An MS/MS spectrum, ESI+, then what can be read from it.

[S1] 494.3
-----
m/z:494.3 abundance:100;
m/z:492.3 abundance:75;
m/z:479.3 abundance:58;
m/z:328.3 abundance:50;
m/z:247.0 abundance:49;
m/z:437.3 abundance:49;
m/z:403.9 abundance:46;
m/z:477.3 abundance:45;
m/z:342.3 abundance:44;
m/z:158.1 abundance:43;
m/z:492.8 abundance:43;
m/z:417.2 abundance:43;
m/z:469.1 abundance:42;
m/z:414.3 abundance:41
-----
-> Composition C28H48NO6+; not identified further. This scan alone may not settle the call. Eluted at 8.4 min.

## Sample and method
Species named by the depositors: Homo sapiens
Instrument: maXis
Preparation in this study: Skin swab extracts analysed by LC-MS/MS on a Bruker maXis qTOF; reference samples (standards, microbial cultures) run in the same way.
Study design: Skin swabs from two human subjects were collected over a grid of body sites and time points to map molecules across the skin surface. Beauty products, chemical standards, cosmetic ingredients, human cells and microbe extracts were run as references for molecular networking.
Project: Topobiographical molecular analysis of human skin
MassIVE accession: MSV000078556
